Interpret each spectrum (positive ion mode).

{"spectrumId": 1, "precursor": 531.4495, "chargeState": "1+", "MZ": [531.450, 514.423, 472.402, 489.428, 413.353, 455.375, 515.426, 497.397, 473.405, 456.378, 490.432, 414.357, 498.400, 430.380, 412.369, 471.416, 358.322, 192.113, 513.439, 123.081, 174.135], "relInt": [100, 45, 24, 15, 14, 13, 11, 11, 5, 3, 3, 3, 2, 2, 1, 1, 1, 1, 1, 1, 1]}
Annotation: Mass differences fit NH3 to 514.423. Ranked ion formulas (unconfirmed): C28H59N4O5+ 0.12; C31H60N2NaO3+ 0.10. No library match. tR 6.0 min.

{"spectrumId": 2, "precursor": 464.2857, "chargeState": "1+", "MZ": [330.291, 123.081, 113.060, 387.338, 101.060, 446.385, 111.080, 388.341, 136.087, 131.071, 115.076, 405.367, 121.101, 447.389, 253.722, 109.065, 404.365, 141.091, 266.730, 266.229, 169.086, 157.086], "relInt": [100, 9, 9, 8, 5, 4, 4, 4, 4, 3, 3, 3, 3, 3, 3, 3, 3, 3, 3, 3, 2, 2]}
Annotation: The ion is C22H42NO9+. A better scan would help confirm this. Some main peaks are unassigned, so the spectrum may be mixed. tR 6.0 min.

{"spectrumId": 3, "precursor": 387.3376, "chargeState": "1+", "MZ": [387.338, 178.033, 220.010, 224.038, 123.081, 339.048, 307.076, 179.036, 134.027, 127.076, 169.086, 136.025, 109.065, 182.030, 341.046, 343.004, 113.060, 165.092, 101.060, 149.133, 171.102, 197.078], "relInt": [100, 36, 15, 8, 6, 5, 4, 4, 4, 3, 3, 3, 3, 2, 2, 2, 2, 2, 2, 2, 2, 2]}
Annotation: Small ions: 171.102 C9H15O3+, 169.086 C9H13O3+, 165.092 C10H13O2+, 149.133 C11H17+, 127.076 C7H11O2+, 123.081 C8H11O+, 113.060 C6H9O2+, 109.065 C7H9O+, 101.060 C5H9O2+. Formula: undetermined. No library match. tR 6.1 min.

{"spectrumId": 4, "precursor": 338.2807, "chargeState": "1+", "MZ": [338.281, 278.248, 279.252, 260.238, 209.079, 320.270, 123.081, 232.929, 297.168, 253.221, 137.057, 125.060], "relInt": [100, 39, 4, 1, 1, 1, 1, 1, 1, 1, 1, 1], "annotation": ["precursor", "C18H32NO+", "", "", "", "", "", "", "", "", "", ""]}
Annotation: Likely formula C19H35N3O2 ([M+H]+, ion C19H36N3O2+). tR 6.2 min.
Ranked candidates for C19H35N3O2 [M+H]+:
CCCCCCCCCCCCC(=CC(=O)O)C1CCNC(N)=N1, p=0.12
18-(diaminomethylideneamino)octadeca-9,12-dienoic acid, NC(N)=NCCCCCC=CCC=CCCCCCCCC(=O)O, p=0.04
none of these, p=0.84

{"spectrumId": 5, "precursor": 436.2544, "chargeState": "1+", "MZ": [113.060, 123.081, 101.060, 138.066, 418.319, 111.080, 334.275, 115.075, 109.065, 378.264, 139.076, 157.086, 169.086, 333.990, 141.091, 121.101, 376.296, 331.994, 137.096, 125.060, 109.101, 359.268], "relInt": [100, 69, 54, 49, 48, 43, 41, 40, 36, 30, 28, 27, 26, 23, 20, 18, 18, 16, 14, 14, 14, 14], "annotation": ["C6H9O2+", "C8H11O+", "C5H9O2+", "", "", "C7H11O+", "", "C6H11O2+", "C7H9O+", "", "C8H11O2+", "C8H13O3+", "C9H13O3+", "", "C8H13O2+", "C9H13+", "", "", "C9H13O+", "C7H9O2+", "C8H13+", ""]}
Annotation: Tentative composition C20H38NO9+. tR 6.2 min.

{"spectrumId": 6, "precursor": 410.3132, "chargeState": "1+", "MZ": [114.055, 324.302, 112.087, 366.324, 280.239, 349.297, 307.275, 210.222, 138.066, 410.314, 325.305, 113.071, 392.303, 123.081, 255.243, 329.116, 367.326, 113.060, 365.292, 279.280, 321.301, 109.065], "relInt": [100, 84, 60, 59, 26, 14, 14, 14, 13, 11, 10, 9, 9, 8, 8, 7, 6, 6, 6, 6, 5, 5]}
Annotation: Mass differences fit CO2 to 366.324. Ranked ion formulas (unconfirmed): C21H40N5O3+ 0.85. The first would be C21H39N5O3 as [M+H]+. If C21H40N5O3+: assigned ions: 392.303 C21H38N5O2+, 366.324 C20H40N5O+, 365.292 C20H37N4O2+, 349.297 C20H37N4O+, 324.302 C19H38N3O+, 321.301 C19H37N4+, 307.275 C19H35N2O+, 280.239 C16H30N3O+, 279.280 C18H35N2+, 255.243 C15H31N2O+, 210.222 C14H28N+, 138.066 C6H8N3O+, 123.081 C8H11O+, 114.055 C5H8NO2+, 113.071 C5H9N2O+, 113.060 C6H9O2+, 112.087 C5H10N3+, 109.065 C7H9O+. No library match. tR 6.2 min.

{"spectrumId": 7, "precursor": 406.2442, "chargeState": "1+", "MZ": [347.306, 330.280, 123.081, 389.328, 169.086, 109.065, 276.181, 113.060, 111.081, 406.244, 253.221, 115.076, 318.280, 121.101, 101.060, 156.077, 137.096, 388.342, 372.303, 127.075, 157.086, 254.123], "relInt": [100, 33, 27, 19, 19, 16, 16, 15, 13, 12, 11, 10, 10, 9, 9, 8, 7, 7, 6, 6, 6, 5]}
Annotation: Tentative composition C19H36NO8+. A better scan would help confirm this. Some main peaks are unassigned, so the spectrum may be mixed. tR 6.5 min.

{"spectrumId": 8, "precursor": 411.3335, "chargeState": "1+", "MZ": [411.334, 394.307, 158.093, 175.119, 352.285, 115.087, 116.071, 112.087, 351.301, 395.311, 393.324, 113.071, 253.221, 255.280, 123.081, 157.109, 114.103, 254.248], "relInt": [100, 12, 9, 6, 6, 3, 2, 2, 2, 2, 1, 1, 1, 1, 1, 1, 1, 1], "annotation": ["precursor", "C22H40N3O3+", "C6H12N3O2+", "C6H15N4O2+", "C21H38NO3+", "C5H11N2O+", "C5H10NO2+", "C5H10N3+", "C21H39N2O2+", "", "C22H41N4O2+", "C5H9N2O+", "", "C16H35N2+", "C8H11O+", "C6H13N4O+", "C5H12N3+", "C16H32NO+"]}
Annotation: Tentatively the lipid FA 16:1 amide of arginine (C22H42N4O3, [M+H]+). tR 6.5 min.

{"spectrumId": 9, "precursor": 399.3335, "chargeState": "1+", "MZ": [399.334, 382.307, 172.108, 340.285, 383.311, 146.093, 339.302, 130.087, 115.087, 173.092, 367.307, 112.087, 341.289], "relInt": [100, 20, 15, 7, 3, 2, 2, 2, 1, 1, 1, 1, 1], "annotation": ["precursor", "C21H40N3O3+", "C7H14N3O2+", "C20H38NO3+", "", "C5H12N3O2+", "C20H39N2O2+", "C6H12NO2+", "C5H11N2O+", "C7H13N2O3+", "C20H39N4O2+", "C5H10N3+", ""]}
Annotation: Tentatively CCCCCCCCCCCCCC(=O)NC(CCCN=C(N)N)C(=O)OC or a related isomer (C21H42N4O3, [M+H]+). Class: Carboxylic acids and derivatives. tR 6.6 min.
Ranked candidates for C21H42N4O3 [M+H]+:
CCCCCCCCCCCCCC(=O)NC(CCCN=C(N)N)C(=O)OC, p=0.63
none of these, p=0.37

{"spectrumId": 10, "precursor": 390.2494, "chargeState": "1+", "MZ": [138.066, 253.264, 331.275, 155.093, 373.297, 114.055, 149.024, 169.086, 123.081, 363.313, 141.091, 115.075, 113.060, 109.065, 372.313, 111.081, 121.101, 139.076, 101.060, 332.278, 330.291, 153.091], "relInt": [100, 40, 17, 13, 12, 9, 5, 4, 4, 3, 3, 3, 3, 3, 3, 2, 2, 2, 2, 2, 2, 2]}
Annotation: Tentative composition C19H36NO7+. A better scan would help confirm this. tR 6.8 min.

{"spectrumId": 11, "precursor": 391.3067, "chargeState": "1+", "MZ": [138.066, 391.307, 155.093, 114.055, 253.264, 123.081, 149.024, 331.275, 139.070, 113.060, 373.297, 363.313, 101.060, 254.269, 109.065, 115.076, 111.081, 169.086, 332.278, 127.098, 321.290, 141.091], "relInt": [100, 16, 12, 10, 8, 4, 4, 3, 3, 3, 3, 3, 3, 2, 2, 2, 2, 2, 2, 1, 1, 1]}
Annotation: Ranked ion formulas (unconfirmed): C22H39N4O2+ 0.78. The first would be C22H38N4O2 as [M+H]+. If C22H39N4O2+: assigned ions: 253.264 C16H33N2+, 155.093 C6H11N4O+, 138.066 C6H8N3O+, 123.081 C8H11O+, 114.055 C5H8NO2+. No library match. tR 6.8 min.

{"spectrumId": 12, "precursor": 366.3120, "chargeState": "1+", "MZ": [306.280, 366.312, 307.283, 288.269], "relInt": [100, 53, 13, 1], "annotation": ["C20H36NO+", "precursor", "", ""]}
Annotation: Likely formula C21H39N3O2 ([M+H]+, ion C21H40N3O2+). tR 6.9 min.
Ranked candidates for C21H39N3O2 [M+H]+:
C=C(CCC(C)C)C1CCC(C)(O)C2CCC(O)(CCNC(=N)N)C2C1 (in silico), p=0.08
2-[2-(carbamoylamino)ethenyl]octadec-9-enamide, CCCCCCCCC=CCCCCCCC(C=CNC(N)=O)C(N)=O, p=0.03
none of these, p=0.89

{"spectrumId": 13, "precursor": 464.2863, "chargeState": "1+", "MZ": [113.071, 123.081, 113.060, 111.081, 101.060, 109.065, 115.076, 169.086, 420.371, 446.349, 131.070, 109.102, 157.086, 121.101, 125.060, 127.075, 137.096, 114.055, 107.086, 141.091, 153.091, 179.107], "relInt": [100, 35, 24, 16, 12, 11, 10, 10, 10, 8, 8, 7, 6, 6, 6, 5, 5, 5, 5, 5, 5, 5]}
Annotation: The ion is C22H42NO9+. A better scan would help confirm this. tR 7.0 min.

{"spectrumId": 14, "precursor": 384.3232, "chargeState": "1+", "MZ": [140.082, 384.323, 324.290, 366.312, 348.302, 325.294, 278.285, 141.085, 124.087, 367.315, 128.082, 156.077, 100.076, 306.279, 255.121, 123.081], "relInt": [100, 48, 36, 25, 6, 5, 5, 4, 4, 4, 2, 2, 2, 2, 1, 1], "annotation": ["C6H10N3O+", "precursor", "C20H38NO2+", "C21H40N3O2+", "C21H38N3O+", "", "C19H36N+", "", "C6H10N3+", "", "", "", "", "", "", ""]}
Annotation: Tentative composition C21H42N3O3+. This ion alone may not settle the call. tR 7.0 min.

{"spectrumId": 15, "precursor": 460.3649, "chargeState": "1+", "MZ": [460.365, 401.317, 443.339, 383.306, 425.329, 402.320, 119.086, 444.343, 123.081, 399.311, 374.315, 113.060, 426.331, 137.096, 111.081, 384.310, 135.081, 115.075, 101.060, 123.117, 169.086, 139.112], "relInt": [100, 24, 13, 7, 6, 4, 4, 3, 3, 2, 1, 1, 1, 1, 1, 1, 1, 1, 1, 1, 1, 1], "annotation": ["precursor", "C25H41N2O2+", "C26H43N4O2+", "C25H39N2O+", "C26H41N4O+", "", "C9H11+", "", "C8H11O+", "C24H39N4O+", "", "C6H9O2+", "", "C9H13O+", "C7H11O+", "", "C9H11O+", "", "", "", "", ""]}
Annotation: Tentative composition C26H46N5O2+. tR 7.0 min.

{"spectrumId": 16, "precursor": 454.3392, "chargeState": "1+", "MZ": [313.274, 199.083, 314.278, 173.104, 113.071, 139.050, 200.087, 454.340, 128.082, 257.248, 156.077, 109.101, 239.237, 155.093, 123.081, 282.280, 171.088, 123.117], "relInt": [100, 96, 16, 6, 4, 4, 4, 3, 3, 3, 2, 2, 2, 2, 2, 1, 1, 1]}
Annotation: Ranked ion formulas (unconfirmed): C23H44N5O4+ 0.70. The first would be C23H43N5O4 as [M+H]+. If C23H44N5O4+: peaks explained: 313.274 C19H37O3+, 199.083 C7H11N4O3+, 173.104 C6H13N4O2+. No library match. tR 7.1 min.

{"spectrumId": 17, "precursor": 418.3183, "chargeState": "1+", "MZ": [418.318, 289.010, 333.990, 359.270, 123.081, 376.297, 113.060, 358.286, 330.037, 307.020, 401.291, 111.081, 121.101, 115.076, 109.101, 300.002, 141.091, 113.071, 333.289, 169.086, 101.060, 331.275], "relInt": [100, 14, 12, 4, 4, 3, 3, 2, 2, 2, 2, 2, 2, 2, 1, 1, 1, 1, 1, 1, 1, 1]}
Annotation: Mass differences fit NH3 to 401.291. Small ions: 141.091 C8H13O2+, 123.081 C8H11O+, 121.101 C9H13+, 115.076 C6H11O2+, 113.071 C5H9N2O+, 113.060 C6H9O2+, 111.081 C7H11O+, 109.101 C8H13+, 101.060 C5H9O2+. Formula: undetermined. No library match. tR 7.1 min.

{"spectrumId": 18, "precursor": 427.3650, "chargeState": "1+", "MZ": [427.365, 410.338, 172.108, 368.317, 411.342, 367.333, 130.086, 173.093, 115.087, 395.340, 369.320, 112.087, 173.112, 123.081], "relInt": [100, 18, 12, 6, 2, 2, 1, 1, 1, 1, 1, 1, 1, 1], "annotation": ["precursor", "C23H44N3O3+", "C7H14N3O2+", "C22H42NO3+", "", "C22H43N2O2+", "C6H12NO2+", "C7H13N2O3+", "C5H11N2O+", "C22H43N4O2+", "", "C5H10N3+", "", ""]}
Annotation: [M+H]+ of C23H46N4O3; probably CCCCCCCCCCCCCCCC(=O)NC(CCCN=C(N)N)C(=O)OC or a near isomer. Class: Carboxylic acids and derivatives. tR 7.2 min.
Ranked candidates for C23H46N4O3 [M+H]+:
CCCCCCCCCCCCCCCC(=O)NC(CCCN=C(N)N)C(=O)OC, p=0.74
none of these, p=0.26

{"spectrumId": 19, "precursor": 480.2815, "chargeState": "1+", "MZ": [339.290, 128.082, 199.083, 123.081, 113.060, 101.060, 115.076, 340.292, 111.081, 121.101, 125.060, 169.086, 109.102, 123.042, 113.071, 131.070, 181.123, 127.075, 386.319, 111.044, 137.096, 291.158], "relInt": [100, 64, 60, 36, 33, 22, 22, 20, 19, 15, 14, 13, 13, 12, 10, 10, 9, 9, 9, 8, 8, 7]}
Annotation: Small ions: 169.086 C9H13O3+, 137.096 C9H13O+, 131.070 C6H11O3+, 128.082 C5H10N3O+, 127.075 C7H11O2+, 125.060 C7H9O2+, 123.081 C8H11O+, 121.101 C9H13+, 115.076 C6H11O2+, 113.071 C5H9N2O+, 113.060 C6H9O2+, 111.081 C7H11O+, 111.044 C6H7O2+, 109.102 C8H13+, 101.060 C5H9O2+. Formula: undetermined. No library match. tR 7.2 min.

{"spectrumId": 20, "precursor": 422.3119, "chargeState": "1+", "MZ": [227.165, 153.128, 171.138, 135.117, 228.168, 245.175, 117.055, 125.096, 143.107, 217.144, 159.065, 107.086, 154.131, 199.133], "relInt": [100, 21, 14, 9, 8, 8, 5, 4, 3, 2, 2, 1, 1, 1], "annotation": ["C13H23O3+", "C10H17O+", "C10H19O2+", "C10H15+", "", "C13H25O4+", "C5H9O3+", "C8H13O+", "", "", "", "", "", ""]}
Annotation: Tentative composition C21H44NO7+. tR 7.2 min.

{"spectrumId": 21, "precursor": 368.3278, "chargeState": "1+", "MZ": [308.295, 368.328, 309.299], "relInt": [100, 58, 14], "annotation": ["C20H38NO+", "precursor", ""]}
Annotation: Tentative composition C21H42N3O2+. This ion alone may not settle the call. tR 7.3 min.

{"spectrumId": 22, "precursor": 394.3432, "chargeState": "1+", "MZ": [394.344, 334.311, 335.314, 123.081, 113.060, 131.070, 376.333, 123.042, 115.076, 101.060], "relInt": [100, 38, 5, 1, 1, 1, 1, 1, 1, 1], "annotation": ["precursor", "C22H40NO+", "", "", "", "", "", "", "", ""]}
Annotation: Tentative composition C23H44N3O2+. tR 7.3 min.
Ranked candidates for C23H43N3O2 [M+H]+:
CCCCCCCCC(CCCC(=CC(=O)O)CN=C(N)N)C1CCCCC1, p=0.20
none of these, p=0.80

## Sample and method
Sample origin: Pseudomonas sp. GV058
Acquired on: Q Exactive
Preparation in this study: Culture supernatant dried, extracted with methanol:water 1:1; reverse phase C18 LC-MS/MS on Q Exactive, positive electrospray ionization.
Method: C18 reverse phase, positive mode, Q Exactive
Material: culture supernatant
Extract: methanol-water (1:1)
Medium: R2A
Strain: Pseudomonas sp. GV058
Project: Populus trees 153 microbial isolates
Keywords: Populus tree, Plant-microbiome
